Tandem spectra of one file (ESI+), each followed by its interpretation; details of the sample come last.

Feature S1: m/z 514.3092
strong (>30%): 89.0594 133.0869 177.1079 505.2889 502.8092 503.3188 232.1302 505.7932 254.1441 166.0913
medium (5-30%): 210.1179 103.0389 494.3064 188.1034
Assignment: Low-mass fragments fit 103.0389 C4H7O3+, 89.0594 C4H9O2+. Commonly read as 89.0594 (polyethylene glycol unit), though other structures fit. No confident formula. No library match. tR 3.4 min.

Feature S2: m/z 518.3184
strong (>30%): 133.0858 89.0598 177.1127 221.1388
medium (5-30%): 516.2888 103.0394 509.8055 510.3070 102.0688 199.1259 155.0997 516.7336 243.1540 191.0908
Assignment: Tentative composition C22H48NO12+. A better scan would help confirm this. tR 3.4 min.
Assigned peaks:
89.0598 C4H9O2+
103.0394 C4H7O3+
191.0908 C8H15O5+

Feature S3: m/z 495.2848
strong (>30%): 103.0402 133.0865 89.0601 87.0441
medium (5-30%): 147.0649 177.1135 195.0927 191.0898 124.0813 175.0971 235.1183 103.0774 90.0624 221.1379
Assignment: Low-mass fragments fit 89.0601 C4H9O2+, 87.0441 C4H7O2+. Commonly read as 89.0601 (polyethylene glycol unit), though other structures fit. No confident formula. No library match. tR 3.4 min.

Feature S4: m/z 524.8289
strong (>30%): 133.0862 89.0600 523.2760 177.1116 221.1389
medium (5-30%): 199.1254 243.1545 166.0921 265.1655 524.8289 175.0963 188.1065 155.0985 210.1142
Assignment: Low-mass fragments fit 89.0600 C4H9O2+. Commonly read as 89.0600 (polyethylene glycol unit), though other structures fit. No confident formula. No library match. tR 3.4 min.

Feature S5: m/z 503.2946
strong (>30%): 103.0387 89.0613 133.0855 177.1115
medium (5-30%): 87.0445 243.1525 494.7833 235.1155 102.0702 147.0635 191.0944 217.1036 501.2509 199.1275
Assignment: Low-mass fragments fit 103.0387 C4H7O3+, 87.0445 C4H7O2+. No confident formula. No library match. tR 3.4 min.

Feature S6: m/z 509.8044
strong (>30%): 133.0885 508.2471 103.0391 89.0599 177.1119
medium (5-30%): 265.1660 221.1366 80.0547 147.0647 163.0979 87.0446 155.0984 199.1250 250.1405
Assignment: Low-mass fragments fit 103.0391 C4H7O3+, 89.0599 C4H9O2+, 87.0446 C4H7O2+. Commonly read as 89.0599 (polyethylene glycol unit), though other structures fit. No confident formula. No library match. tR 3.4 min.

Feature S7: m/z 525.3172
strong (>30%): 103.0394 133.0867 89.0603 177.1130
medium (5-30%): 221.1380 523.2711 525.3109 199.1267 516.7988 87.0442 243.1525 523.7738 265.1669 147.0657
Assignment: Low-mass fragments fit 103.0394 C4H7O3+, 89.0603 C4H9O2+, 87.0442 C4H7O2+. Commonly read as 89.0603 (polyethylene glycol unit), though other structures fit. No confident formula. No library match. tR 3.5 min.

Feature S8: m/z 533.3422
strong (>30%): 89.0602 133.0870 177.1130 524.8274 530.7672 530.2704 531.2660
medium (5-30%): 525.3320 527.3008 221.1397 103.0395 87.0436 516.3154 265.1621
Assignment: Precursor loses NH3 to 516.3154. Low-mass fragments fit 103.0395 C4H7O3+, 89.0602 C4H9O2+, 87.0436 C4H7O2+. Commonly read as 89.0602 (polyethylene glycol unit), though other structures fit. No confident formula. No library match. tR 3.5 min.

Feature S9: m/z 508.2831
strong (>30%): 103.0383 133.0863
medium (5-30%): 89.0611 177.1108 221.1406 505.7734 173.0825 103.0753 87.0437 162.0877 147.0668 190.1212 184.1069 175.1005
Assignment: Low-mass fragments fit 103.0383 C4H7O3+, 87.0437 C4H7O2+. No confident formula. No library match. tR 3.5 min.

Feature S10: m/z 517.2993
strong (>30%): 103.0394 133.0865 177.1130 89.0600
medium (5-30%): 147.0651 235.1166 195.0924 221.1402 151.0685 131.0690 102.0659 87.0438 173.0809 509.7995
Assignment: Low-mass fragments fit 103.0394 C4H7O3+, 89.0600 C4H9O2+, 87.0438 C4H7O2+. Commonly read as 89.0600 (polyethylene glycol unit), though other structures fit. No confident formula. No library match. tR 3.5 min.

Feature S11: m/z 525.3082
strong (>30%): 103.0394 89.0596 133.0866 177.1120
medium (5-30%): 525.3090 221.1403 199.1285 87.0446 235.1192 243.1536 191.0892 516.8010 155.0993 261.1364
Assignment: Low-mass fragments fit 103.0394 C4H7O3+, 89.0596 C4H9O2+, 87.0446 C4H7O2+. Commonly read as 89.0596 (polyethylene glycol unit), though other structures fit. No confident formula. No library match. tR 3.5 min.

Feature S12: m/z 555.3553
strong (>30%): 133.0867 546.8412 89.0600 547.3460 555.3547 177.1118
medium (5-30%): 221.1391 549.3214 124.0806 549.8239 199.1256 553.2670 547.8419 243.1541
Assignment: Tentative composition C30H51O9+. A better scan would help confirm this. tR 3.5 min.
Assigned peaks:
89.0600 C4H9O2+
555.3547 C30H51O9+ precursor

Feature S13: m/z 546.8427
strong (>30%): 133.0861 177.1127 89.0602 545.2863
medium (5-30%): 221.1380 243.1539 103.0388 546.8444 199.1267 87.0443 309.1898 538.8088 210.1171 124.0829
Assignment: Low-mass fragments fit 103.0388 C4H7O3+, 89.0602 C4H9O2+, 87.0443 C4H7O2+. Commonly read as 89.0602 (polyethylene glycol unit), though other structures fit. No confident formula. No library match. tR 3.5 min.

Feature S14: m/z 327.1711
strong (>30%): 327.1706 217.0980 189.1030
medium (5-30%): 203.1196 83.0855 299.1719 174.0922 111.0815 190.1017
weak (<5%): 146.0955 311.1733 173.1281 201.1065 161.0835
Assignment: Ion C19H23N2O3+, likely [M+H]+ of C19H22N2O3; structure open. tR 3.5 min.
Assigned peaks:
83.0855 C6H11+
146.0955 C10H12N+ (loss of C9H11NO3)
173.1281 C8H17N2O2+ (loss of C11H6O)
189.1030 C11H13N2O+ (loss of C8H10O2)
217.0980 C12H13N2O2+ (loss of C7H10O)
327.1706 C19H23N2O3+ precursor

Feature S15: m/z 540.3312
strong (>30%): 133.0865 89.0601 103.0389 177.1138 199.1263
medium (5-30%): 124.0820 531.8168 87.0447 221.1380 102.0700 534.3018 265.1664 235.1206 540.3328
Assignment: Low-mass fragments fit 103.0389 C4H7O3+, 89.0601 C4H9O2+, 87.0447 C4H7O2+. Commonly read as 89.0601 (polyethylene glycol unit), though other structures fit. No confident formula. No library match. tR 3.5 min.

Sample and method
Species: Homo sapiens
Instrument: maXis
Study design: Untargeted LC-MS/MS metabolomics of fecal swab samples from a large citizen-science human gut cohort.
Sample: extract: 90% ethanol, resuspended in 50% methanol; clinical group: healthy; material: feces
Data set: AmericanGut3K dataset
